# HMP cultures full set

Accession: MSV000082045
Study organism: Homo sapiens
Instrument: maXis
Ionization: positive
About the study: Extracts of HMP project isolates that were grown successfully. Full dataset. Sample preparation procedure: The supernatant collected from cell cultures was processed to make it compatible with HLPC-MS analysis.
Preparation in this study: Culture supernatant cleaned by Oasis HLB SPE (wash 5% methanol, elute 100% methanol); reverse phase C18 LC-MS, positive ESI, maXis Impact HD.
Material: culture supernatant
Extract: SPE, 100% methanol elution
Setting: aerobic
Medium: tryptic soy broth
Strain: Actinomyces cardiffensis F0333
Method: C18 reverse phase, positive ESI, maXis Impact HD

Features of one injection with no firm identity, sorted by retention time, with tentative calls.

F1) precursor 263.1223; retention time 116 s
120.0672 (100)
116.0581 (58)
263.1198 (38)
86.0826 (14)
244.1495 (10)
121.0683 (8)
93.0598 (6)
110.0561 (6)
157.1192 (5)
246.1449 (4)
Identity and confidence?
Candidate ion formulas, none certain: C10H19N2O6+ (score 0.15, explains 51%). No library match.

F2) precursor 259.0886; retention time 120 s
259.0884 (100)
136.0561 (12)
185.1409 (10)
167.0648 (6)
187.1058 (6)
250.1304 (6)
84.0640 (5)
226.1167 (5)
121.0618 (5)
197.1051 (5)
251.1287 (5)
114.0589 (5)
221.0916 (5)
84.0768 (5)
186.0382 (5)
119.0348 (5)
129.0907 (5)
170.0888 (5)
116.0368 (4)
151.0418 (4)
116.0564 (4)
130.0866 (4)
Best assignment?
Fragments with one fitting formula: 130.0866 C6H12NO2+. No formula scored well. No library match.

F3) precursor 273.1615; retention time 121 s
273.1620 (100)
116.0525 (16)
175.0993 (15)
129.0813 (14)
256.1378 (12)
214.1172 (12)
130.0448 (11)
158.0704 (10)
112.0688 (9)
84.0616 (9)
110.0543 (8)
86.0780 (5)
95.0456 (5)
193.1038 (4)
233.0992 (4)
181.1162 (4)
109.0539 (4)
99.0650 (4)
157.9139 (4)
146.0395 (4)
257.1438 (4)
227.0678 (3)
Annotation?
No formula scored well. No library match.

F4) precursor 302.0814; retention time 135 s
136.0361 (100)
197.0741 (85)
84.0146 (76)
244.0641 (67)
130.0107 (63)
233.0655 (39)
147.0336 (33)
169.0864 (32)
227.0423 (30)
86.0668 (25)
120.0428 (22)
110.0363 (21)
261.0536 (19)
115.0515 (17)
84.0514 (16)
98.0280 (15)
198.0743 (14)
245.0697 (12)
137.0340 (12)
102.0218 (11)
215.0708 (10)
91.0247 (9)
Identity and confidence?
Best ion formula, uncertain: C14H17NNaO3S+. Another ion of the same compound would help confirm this. Some main peaks are unassigned, so the spectrum may be mixed.

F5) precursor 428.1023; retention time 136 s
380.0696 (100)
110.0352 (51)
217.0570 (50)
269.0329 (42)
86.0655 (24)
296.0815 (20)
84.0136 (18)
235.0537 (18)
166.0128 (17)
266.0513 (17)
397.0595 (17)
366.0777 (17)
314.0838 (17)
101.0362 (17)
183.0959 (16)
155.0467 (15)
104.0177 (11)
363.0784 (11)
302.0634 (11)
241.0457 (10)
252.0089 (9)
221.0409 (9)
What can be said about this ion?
Precursor loses CH5N to 397.0595. No formula scored well. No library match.

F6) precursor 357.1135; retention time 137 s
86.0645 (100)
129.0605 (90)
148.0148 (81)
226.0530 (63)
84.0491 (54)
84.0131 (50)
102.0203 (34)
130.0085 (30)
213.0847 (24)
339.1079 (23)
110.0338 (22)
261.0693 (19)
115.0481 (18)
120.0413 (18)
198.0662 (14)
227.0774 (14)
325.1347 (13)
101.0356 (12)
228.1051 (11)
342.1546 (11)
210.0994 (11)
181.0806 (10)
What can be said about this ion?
Precursor loses C6H8O6 to 181.0806. Fragments with one fitting formula: 110.0338 C4H4N3O+. No formula scored well. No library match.

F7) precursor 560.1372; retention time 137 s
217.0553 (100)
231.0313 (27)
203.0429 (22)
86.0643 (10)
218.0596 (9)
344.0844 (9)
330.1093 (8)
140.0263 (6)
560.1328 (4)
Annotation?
Candidate ion formulas, none certain: C18H32N3O13P2+ (score 0.22, explains 91%). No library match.

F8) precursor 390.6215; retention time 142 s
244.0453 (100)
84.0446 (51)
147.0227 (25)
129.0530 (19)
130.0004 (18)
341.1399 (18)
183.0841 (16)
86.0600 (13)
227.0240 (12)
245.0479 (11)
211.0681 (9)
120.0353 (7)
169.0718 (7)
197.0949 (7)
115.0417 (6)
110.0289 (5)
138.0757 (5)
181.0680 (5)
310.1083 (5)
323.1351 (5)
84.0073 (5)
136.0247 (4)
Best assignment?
Fragments with one fitting formula: 86.0600 C4H8NO+, 84.0446 C4H6NO+. Commonly read as 84.0446 (glutamate or glutamine fragment), though other structures fit. No formula scored well. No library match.

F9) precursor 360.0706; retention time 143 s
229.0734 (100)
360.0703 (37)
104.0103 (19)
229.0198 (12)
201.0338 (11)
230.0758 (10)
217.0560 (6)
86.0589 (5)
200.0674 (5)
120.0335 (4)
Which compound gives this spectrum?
Fragments with one fitting formula: 86.0589 C4H8NO+. No formula scored well. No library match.

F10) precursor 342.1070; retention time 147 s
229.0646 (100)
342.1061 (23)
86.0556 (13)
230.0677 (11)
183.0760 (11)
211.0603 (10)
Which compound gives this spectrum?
Candidate ion formulas, none certain: C17H16N3O5+ (score 0.09, explains 79%). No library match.

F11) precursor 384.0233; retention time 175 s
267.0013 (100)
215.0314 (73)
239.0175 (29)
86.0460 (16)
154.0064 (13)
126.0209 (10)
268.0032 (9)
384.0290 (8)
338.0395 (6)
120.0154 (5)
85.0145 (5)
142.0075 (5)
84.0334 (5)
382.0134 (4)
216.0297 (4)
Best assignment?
Candidate ion formulas, none certain: C15H9F3N3O4S+ (score 0.88, explains 93%). Top candidate: [M+H]+ of C15H8F3N3O4S. Under C15H9F3N3O4S+: main product ions: 338.0395 C14H7F3N3O4+, 239.0175 C11H8FO3S+. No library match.

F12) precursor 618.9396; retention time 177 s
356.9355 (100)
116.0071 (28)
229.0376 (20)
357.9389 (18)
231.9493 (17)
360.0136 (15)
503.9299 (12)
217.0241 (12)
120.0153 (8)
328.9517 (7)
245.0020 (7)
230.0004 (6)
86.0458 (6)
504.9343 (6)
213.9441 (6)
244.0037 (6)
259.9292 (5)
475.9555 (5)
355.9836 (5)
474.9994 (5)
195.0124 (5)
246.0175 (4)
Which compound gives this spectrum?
Reads as inorganic or metal-containing ion. Confidence 0.80.

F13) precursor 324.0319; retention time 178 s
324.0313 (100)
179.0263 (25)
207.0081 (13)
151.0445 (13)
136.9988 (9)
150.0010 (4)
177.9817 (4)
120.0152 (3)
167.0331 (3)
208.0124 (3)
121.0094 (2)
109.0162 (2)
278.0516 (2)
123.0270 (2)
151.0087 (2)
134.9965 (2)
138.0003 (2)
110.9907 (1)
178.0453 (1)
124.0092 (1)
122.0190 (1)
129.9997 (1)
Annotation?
No formula scored well. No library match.

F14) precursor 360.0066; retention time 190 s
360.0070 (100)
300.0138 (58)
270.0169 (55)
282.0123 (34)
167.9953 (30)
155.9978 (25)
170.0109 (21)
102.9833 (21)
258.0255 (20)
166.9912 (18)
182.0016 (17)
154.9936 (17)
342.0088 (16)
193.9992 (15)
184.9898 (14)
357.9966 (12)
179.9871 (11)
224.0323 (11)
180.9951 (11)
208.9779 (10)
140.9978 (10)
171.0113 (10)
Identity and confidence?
No formula scored well. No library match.

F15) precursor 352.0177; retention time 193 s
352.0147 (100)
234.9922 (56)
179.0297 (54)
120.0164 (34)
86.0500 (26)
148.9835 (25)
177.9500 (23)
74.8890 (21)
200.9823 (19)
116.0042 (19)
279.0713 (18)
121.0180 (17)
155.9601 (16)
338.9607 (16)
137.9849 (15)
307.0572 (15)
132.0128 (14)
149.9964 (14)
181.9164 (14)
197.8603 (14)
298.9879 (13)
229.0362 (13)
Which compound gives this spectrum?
No formula scored well. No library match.

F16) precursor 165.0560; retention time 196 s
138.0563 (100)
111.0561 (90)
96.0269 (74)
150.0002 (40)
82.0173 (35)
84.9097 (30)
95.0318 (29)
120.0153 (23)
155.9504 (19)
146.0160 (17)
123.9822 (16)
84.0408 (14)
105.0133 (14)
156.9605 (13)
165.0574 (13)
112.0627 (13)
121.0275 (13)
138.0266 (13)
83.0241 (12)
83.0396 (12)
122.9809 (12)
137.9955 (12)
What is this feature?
Fragments with one fitting formula: 111.0561 C5H7N2O+. No formula scored well. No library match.

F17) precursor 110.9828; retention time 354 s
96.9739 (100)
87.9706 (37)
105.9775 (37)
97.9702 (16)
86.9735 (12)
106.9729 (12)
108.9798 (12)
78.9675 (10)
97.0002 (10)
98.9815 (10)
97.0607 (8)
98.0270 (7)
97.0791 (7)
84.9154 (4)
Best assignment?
Reads as inorganic or metal-containing ion. Confidence 0.80.

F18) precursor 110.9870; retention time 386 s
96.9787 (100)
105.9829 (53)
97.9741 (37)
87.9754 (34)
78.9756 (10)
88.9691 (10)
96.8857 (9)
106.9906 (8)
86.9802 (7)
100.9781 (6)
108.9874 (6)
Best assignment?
Reads as inorganic or metal-containing ion. Confidence 0.80.

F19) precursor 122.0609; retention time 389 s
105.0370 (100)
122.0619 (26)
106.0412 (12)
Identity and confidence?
Best ion formula, uncertain: C7H8NO+. A better scan would help confirm this.

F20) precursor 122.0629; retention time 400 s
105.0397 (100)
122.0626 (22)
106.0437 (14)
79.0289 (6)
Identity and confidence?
Best ion formula, uncertain: C4H12NOS+. A better scan would help confirm this.

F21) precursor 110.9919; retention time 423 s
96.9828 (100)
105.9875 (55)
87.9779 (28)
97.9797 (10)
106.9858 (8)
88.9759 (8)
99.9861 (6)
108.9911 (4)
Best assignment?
Reads as inorganic or metal-containing ion. Confidence 0.80.

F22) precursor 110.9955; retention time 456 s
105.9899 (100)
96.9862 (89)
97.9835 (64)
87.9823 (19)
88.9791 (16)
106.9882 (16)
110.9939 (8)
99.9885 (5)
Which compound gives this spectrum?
Reads as inorganic or metal-containing ion. Confidence 0.80.
